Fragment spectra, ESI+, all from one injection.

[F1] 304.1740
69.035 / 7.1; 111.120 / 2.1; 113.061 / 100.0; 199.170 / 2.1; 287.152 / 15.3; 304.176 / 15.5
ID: Tentative composition C14H26NO6+. The call may need more than this one scan. Much of the strong signal is not assigned to this ion. RT = 650 s

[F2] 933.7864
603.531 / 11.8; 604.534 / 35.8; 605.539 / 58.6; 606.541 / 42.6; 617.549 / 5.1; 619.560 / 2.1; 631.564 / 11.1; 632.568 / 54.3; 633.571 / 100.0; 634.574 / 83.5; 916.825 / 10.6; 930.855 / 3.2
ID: Composition C59H106NaO6+; not identified further. This ion alone may not settle the call. RT = 650 s

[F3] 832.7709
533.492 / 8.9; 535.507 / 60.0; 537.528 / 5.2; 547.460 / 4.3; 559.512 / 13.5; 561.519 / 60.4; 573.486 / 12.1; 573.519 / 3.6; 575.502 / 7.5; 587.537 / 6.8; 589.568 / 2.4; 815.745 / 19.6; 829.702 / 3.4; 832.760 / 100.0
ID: Tentative composition C53H102NO5+. RT = 635 s

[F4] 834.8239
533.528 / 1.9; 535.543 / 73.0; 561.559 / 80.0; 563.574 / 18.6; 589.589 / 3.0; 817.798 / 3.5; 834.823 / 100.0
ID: Tentative composition C54H108NO4+. Likely class: Fatty Acyls. RT = 687 s.
Peaks: 834.823: precursor; 817.798: C54H105O4+ (loss of NH3); 561.559: C38H73O2+; 535.543: C36H71O2+

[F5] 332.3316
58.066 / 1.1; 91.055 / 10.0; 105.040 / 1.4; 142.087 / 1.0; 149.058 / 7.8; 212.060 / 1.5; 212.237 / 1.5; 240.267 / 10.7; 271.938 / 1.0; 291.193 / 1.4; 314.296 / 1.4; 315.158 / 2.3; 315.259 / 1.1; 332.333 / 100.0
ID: Fragments with one fitting formula: 91.055 C7H7+, 58.066 C3H8N+. RT = 691 s

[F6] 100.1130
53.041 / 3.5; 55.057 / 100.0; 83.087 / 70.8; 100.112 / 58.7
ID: Losses from the precursor: NH3 to 83.087. Fragments with one fitting formula: 83.087 C6H11+. RT = 676 s

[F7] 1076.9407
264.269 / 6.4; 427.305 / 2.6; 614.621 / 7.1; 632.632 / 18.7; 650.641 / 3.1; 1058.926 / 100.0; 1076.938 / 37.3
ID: Composition C66H126NO9+; not identified further. RT = 611 s

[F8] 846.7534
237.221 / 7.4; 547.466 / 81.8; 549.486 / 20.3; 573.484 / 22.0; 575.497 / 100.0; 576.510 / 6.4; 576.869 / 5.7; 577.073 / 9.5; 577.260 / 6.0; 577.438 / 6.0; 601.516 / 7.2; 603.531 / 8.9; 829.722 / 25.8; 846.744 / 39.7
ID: Composition C53H100NO6+; not identified further. A better scan would help confirm this. Much of the strong signal is not assigned to this ion. RT = 607 s

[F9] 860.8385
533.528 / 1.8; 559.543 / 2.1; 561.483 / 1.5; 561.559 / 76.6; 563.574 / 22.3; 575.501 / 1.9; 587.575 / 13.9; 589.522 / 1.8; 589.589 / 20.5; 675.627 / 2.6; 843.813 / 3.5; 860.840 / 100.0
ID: Tentative composition C56H110NO4+. RT = 689 s.
Peaks: 860.840: precursor; 587.575: C40H75O2+; 563.574: C38H75O2+; 561.559: C38H73O2+

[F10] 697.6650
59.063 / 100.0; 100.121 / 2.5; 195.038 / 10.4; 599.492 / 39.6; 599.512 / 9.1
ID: Reads as inorganic or metal-containing ion. A better scan would help confirm this. RT = 671 s

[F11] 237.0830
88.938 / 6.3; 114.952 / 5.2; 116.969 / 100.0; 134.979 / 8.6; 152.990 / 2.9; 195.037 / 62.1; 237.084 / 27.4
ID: Likely calcium adduct ion: CaC8H21O3S+. RT = 681 s

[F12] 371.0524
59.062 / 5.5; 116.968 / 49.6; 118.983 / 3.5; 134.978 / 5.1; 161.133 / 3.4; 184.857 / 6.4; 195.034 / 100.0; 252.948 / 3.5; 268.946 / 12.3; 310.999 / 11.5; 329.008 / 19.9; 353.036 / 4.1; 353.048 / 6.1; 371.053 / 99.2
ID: Reads as metal adduct ion. RT = 669 s

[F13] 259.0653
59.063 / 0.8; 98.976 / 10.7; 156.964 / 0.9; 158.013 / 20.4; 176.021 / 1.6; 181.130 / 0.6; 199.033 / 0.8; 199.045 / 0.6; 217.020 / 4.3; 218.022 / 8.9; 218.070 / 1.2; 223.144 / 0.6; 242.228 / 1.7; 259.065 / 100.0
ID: Likely iron adduct ion: FeC13H17NO+. RT = 676 s

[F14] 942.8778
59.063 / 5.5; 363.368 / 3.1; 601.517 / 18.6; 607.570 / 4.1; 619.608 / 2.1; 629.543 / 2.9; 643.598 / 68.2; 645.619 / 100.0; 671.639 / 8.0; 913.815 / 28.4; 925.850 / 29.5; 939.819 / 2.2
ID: Tentative composition C61H116NO5+. RT = 679 s

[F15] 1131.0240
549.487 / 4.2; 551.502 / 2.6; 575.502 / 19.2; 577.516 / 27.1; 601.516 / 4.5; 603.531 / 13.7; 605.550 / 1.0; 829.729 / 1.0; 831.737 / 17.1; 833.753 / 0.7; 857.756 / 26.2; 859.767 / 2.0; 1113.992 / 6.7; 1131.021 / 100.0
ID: Composition C71H136NO8+; not identified further. RT = 680 s

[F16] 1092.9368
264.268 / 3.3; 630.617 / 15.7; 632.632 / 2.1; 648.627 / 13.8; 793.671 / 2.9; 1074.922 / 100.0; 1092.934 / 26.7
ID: Composition C66H126NO10+; not identified further. RT = 606 s

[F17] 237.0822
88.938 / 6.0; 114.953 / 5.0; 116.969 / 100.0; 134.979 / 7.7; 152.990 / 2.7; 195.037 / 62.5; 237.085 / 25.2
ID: Likely calcium adduct ion: CaC8H21O3S+. RT = 658 s

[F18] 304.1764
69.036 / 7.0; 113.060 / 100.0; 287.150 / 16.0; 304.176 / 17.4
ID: [M+NH4]+ of C14H22O6; a weak lead is C=C(C)C(=O)OCCOCCOCCOC(=O)C(=C)C or something close to it. Likely class: Carboxylic acids and derivatives. RT = 676 s.
Peaks: 304.176: precursor; 287.150: C14H23O6+ (loss of NH3); 113.060: C6H9O2+
Structure candidates for C14H22O6 [M+NH4]+, most likely first: C=C(C)C(=O)OCCOCCOCCOC(=O)C(=C)C: 47%; something else: 53%

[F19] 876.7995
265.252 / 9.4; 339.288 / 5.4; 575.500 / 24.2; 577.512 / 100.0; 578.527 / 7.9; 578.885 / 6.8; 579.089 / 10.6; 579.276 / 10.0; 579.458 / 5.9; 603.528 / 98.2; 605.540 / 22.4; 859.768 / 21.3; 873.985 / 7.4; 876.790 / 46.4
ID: Tentative composition C55H106NO6+. The call may need more than this one scan. RT = 638 s

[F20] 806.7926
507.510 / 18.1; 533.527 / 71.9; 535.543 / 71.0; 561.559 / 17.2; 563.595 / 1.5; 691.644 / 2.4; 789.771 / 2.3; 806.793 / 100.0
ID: Tentative composition C52H104NO4+. RT = 671 s

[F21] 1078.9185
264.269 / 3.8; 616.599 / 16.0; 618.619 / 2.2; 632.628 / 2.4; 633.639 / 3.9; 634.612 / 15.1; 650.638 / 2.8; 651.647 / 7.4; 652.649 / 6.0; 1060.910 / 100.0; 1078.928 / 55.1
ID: Ion C65H124NO10+, likely [M+H]+ of C65H123NO10; structure open. Likely class: Sphingolipids. RT = 598 s.
Peaks: 1078.928: precursor; 1060.910: C65H122NO9+ (loss of H2O); 651.647: C46H83O+; 634.612: C41H80NO3+
Structure candidates for C65H123NO10 [M+H]+, most likely first: CCCCCCC=CCCCCCCCCCC(=O)OC1C(OCC(NC(=O)C(O)CCCCCCCCCCCCCCCCCCCCCC)C(O)C=CCCCCCCCCCCCC)OC(CO)C(O)C1O: 23%; CCCCCCCCC=CCCCCCCCC(=O)OC1C(OCC(NC(=O)C(O)CCCCCCCCCCCCCCCCCCCCC)C(O)C=CCCCCCCCCCCCCC)OC(CO)C(O)C1O (in silico): 3%; something else: 74%

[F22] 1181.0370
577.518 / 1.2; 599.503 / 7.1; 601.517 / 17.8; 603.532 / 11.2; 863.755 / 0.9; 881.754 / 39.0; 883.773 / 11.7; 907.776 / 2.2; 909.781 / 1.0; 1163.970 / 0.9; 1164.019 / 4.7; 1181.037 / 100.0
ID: Tentative composition C75H138NO8+. Likely class: Glycerolipids. RT = 675 s.
Peaks: 1181.037: precursor; 1164.019: C75H135O8+ (loss of NH3); 907.776: C59H103O6+; 883.773: C57H103O6+; 881.754: C56H99NO6+•

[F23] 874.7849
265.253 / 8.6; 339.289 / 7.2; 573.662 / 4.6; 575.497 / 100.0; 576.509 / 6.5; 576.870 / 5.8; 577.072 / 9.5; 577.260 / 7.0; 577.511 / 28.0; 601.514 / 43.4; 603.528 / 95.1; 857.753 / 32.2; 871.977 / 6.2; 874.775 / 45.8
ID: Composition C55H104NO6+; not identified further. RT = 623 s

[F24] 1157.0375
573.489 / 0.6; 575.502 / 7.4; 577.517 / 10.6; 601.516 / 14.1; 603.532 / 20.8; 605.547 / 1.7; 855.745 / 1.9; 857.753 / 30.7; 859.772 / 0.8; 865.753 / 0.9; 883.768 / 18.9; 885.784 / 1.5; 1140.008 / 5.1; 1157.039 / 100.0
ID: Composition C73H138NO8+; not identified further. RT = 685 s

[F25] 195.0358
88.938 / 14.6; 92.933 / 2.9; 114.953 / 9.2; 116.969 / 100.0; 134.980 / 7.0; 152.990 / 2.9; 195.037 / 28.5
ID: Reads as inorganic or metal-containing ion. RT = 668 s

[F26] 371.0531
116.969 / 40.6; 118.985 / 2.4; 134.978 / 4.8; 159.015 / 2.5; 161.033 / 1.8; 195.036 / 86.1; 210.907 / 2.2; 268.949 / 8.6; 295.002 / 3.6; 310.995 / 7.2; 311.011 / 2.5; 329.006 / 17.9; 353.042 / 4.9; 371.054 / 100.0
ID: Reads as metal adduct ion. RT = 648 s

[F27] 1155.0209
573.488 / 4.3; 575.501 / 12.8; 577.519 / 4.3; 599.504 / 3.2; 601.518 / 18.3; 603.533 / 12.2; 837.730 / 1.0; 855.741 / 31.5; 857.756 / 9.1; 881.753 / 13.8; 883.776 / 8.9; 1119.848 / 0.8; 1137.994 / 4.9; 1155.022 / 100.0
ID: Composition C73H136NO8+; not identified further. RT = 673 s

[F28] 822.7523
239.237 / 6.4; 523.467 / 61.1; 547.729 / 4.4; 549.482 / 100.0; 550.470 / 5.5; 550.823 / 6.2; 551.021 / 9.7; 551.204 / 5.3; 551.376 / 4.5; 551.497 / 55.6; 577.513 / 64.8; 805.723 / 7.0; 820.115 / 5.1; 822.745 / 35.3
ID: Tentative composition C51H100NO6+. The call may need more than this one scan. Much of the strong signal is not assigned to this ion. RT = 620 s

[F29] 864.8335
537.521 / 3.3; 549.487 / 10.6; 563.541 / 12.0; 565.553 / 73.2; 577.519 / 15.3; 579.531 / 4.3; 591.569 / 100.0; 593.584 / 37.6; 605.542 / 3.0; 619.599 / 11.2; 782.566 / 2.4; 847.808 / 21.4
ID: Tentative composition C55H110NO5+. RT = 677 s.
Peaks: 847.808: C55H107O5+ (loss of NH3); 591.569: C39H75O3+; 565.553: C37H73O3+; 563.541: C37H71O3+

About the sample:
Source: Mus musculus
Method: QTOF positive mode
Strain: BTBR
Time: 36 weeks of age
Treatment: control diet
Genotype: wild type
Material: sciatic nerve
Project: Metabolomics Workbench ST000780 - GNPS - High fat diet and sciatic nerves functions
